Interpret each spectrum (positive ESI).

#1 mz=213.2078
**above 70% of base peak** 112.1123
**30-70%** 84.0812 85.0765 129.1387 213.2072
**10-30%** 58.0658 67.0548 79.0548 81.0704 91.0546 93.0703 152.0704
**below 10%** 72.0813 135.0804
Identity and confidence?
Fragments with one fitting formula: 129.1387 C7H17N2+, 112.1123 C7H14N+, 85.0765 C4H9N2+, 84.0812 C5H10N+, 72.0813 C4H10N+, 58.0658 C3H8N+. Tentative formulas, best first: C11H25N4+, score 0.31. tR 2.3 min.

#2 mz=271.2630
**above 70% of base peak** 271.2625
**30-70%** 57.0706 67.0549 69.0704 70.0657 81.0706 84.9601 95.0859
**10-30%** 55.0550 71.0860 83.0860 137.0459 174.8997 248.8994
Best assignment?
Fragments with one fitting formula: 83.0860 C6H11+, 71.0860 C5H11+, 70.0657 C4H8N+, 69.0704 C5H9+, 67.0549 C5H7+, 57.0706 C4H9+, 55.0550 C4H7+. tR 1.1 min.

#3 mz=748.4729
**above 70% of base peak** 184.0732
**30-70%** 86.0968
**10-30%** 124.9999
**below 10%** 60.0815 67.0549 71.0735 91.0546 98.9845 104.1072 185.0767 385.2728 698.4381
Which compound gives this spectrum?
Tentatively the lipid PC 30:3;O3 (C38H70NO11P, [M+H]+). tR 3.0 min.
Fragment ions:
- 184.0732 = C5H15NO4P+
- 124.9999 = C2H6O4P+
- 86.0968 = C5H12N+
- 60.0815 = C3H10N+

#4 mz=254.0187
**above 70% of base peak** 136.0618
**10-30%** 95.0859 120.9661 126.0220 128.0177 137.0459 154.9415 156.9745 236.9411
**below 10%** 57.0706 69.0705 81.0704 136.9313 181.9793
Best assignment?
Unknown. tR 0.4 min.

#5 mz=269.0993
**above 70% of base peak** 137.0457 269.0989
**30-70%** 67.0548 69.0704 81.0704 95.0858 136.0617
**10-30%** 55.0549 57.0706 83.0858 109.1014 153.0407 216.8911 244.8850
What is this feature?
Fragments with one fitting formula: 109.1014 C8H13+, 95.0858 C7H11+, 83.0858 C6H11+, 81.0704 C6H9+, 69.0704 C5H9+, 67.0548 C5H7+, 57.0706 C4H9+, 55.0549 C4H7+. tR 1.4 min.

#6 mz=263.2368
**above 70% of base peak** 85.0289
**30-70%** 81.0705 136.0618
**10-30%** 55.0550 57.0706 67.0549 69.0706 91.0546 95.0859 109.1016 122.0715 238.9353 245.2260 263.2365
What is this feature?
Composition C18H31O+; not identified further. tR 0.9 min.
Fragment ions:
- 263.2365 = C18H31O+ precursor
- 245.2260 = C18H29+ (H2O lost)
- 109.1016 = C8H13+ (C10H18O lost)
- 95.0859 = C7H11+ (C11H20O lost)
- 91.0546 = C7H7+ (C11H24O lost)
- 81.0705 = C6H9+ (C12H22O lost)
- 69.0706 = C5H9+ (C13H22O lost)
- 67.0549 = C5H7+ (C13H24O lost)
- 57.0706 = C4H9+
- 55.0550 = C4H7+

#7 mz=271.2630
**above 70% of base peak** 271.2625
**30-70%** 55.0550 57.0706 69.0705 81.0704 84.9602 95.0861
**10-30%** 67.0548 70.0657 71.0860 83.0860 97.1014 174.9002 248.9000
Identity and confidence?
Fragments with one fitting formula: 97.1014 C7H13+, 83.0860 C6H11+, 71.0860 C5H11+, 70.0657 C4H8N+, 69.0705 C5H9+, 67.0548 C5H7+, 57.0706 C4H9+, 55.0550 C4H7+. tR 1.8 min.

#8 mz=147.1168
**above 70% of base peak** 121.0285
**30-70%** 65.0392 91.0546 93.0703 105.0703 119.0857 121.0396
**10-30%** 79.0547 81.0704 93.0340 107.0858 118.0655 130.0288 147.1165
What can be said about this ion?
Composition C11H15+; not identified further. tR 0.2 min.
Fragment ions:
- 147.1165 = C11H15+ precursor
- 119.0857 = C9H11+ (C2H4 lost)
- 107.0858 = C8H11+ (C3H4 lost)
- 105.0703 = C8H9+ (C3H6 lost)
- 93.0703 = C7H9+ (C4H6 lost)
- 91.0546 = C7H7+ (C4H8 lost)
- 81.0704 = C6H9+ (C5H6 lost)
- 79.0547 = C6H7+ (C5H8 lost)
- 65.0392 = C5H5+ (C6H10 lost)

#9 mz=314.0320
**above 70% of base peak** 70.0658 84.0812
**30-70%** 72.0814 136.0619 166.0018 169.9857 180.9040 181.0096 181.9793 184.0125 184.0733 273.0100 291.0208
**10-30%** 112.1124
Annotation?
Fragments with one fitting formula: 112.1124 C7H14N+, 84.0812 C5H10N+, 72.0814 C4H10N+, 70.0658 C4H8N+. tR 0.3 min.

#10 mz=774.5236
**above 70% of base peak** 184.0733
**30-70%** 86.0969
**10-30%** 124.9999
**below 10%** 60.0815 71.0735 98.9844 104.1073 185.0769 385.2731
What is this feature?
Fragments with one fitting formula: 86.0969 C5H12N+, 60.0815 C3H10N+. tR 3.2 min.

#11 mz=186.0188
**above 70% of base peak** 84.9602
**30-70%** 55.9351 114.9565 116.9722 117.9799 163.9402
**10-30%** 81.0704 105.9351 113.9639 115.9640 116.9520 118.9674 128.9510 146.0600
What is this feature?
Likely inorganic or metal-containing ion. tR 1.5 min.

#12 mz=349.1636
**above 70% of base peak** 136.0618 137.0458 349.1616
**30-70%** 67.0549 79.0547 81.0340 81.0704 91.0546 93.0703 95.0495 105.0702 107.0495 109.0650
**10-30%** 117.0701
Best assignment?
Fragments with one fitting formula: 117.0701 C9H9+, 107.0495 C7H7O+, 105.0702 C8H9+, 95.0495 C6H7O+, 93.0703 C7H9+, 91.0546 C7H7+, 81.0704 C6H9+, 81.0340 C5H5O+, 79.0547 C6H7+, 67.0549 C5H7+. tR 2.4 min.

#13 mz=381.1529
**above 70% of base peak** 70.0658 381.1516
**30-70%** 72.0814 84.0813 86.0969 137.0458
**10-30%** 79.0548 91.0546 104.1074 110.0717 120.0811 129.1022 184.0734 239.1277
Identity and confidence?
Fragments with one fitting formula: 120.0811 C8H10N+, 110.0717 C5H8N3+, 104.1074 C5H14NO+, 91.0546 C7H7+, 86.0969 C5H12N+, 84.0813 C5H10N+, 79.0548 C6H7+, 72.0814 C4H10N+, 70.0658 C4H8N+. tR 2.2 min.

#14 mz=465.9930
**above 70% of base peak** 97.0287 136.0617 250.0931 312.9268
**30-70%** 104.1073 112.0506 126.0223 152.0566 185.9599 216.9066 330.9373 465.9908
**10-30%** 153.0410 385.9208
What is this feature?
Fragments with one fitting formula: 112.0506 C4H6N3O+, 104.1073 C5H14NO+, 97.0287 C5H5O2+. Tentative formulas, best first: C10H15N5NaO9P2S+, score 0.13; C10H15KN5O10P2+, score 0.09. tR 0.4 min.

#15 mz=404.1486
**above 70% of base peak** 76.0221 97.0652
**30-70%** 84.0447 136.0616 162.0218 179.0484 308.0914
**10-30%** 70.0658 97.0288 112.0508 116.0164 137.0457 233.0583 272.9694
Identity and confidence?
Best ion formula, uncertain: C16H26N3O7S+. Class: Carboxylic acids and derivatives. tR 0.8 min.
Fragment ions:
- 308.0914 = C10H18N3O6S+ (C6H8O lost)
- 179.0484 = C5H11N2O3S+
- 162.0218 = C5H8NO3S+
- 137.0457 = C4H9O5+
- 136.0616 = C4H10NO4+
- 116.0164 = C4H6NOS+
- 112.0508 = C4H6N3O+
- 97.0652 = C6H9O+
- 97.0288 = C5H5O2+
- 84.0447 = C4H6NO+
- 76.0221 = C2H6NS+
- 70.0658 = C4H8N+

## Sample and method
Organism: Mus musculus
MS platform: Q Exactive
Preparation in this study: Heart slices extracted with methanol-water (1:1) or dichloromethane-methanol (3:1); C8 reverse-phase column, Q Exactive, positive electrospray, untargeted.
Run details: material: heart slices; method: C8 column, positive mode, Q Exactive
Study: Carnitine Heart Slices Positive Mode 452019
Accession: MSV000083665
